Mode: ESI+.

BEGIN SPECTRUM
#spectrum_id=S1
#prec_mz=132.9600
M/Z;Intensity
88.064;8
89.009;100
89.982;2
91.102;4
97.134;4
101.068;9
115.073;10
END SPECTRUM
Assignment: Reads as inorganic or metal-containing ion. This scan alone may not settle the call. Estimated probability 0.78. tR 69 s.

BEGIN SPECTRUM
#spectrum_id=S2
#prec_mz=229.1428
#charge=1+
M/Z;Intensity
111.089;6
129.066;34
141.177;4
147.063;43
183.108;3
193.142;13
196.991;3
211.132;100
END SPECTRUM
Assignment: Ion formula probably C12H21O4+. This scan alone may not settle the call. Estimated probability 0.84. tR 72 s.
Annotated peaks: 211.132 = C12H19O3+ (loss of H2O)

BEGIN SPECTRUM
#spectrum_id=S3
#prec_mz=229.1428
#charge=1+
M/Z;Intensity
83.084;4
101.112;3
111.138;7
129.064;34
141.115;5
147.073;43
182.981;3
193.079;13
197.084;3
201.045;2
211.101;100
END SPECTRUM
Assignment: Ion formula probably C12H21O4+. This scan alone may not settle the call. Much of the strong signal is not assigned to this ion. tR 69 s.

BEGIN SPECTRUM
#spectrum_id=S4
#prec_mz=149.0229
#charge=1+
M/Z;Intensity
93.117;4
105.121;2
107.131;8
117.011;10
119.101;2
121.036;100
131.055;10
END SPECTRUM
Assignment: Ion formula probably C8H5O3+. This scan alone may not settle the call. Much of the strong signal is not assigned to this ion. tR 71 s.

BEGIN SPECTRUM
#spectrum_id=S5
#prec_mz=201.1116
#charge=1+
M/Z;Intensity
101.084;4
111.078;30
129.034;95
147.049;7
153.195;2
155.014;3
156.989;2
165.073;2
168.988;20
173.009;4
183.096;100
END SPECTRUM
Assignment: Ion formula probably C10H17O4+. This scan alone may not settle the call. Much of the strong signal is not assigned to this ion. tR 70 s.

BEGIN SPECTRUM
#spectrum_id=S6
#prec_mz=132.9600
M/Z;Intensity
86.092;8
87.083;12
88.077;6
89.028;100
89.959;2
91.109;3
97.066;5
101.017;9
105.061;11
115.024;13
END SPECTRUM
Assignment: Reads as inorganic or metal-containing ion. This scan alone may not settle the call. Estimated probability 0.78. tR 72 s.

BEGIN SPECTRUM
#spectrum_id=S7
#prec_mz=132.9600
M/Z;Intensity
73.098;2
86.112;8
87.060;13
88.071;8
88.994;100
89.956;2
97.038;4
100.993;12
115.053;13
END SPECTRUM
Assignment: Reads as inorganic or metal-containing ion. This scan alone may not settle the call. Estimated probability 0.78. tR 71 s.

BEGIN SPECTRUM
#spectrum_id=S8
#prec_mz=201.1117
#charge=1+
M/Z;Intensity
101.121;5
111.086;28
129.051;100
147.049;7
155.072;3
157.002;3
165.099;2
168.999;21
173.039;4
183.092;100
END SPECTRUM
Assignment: Ion formula probably C10H17O4+. This scan alone may not settle the call. Much of the strong signal is not assigned to this ion. tR 71 s.

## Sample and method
Acquired on: LTQ Orbitrap Velos (Thermo Scientific)
Run details: run type: pooled QC
Project: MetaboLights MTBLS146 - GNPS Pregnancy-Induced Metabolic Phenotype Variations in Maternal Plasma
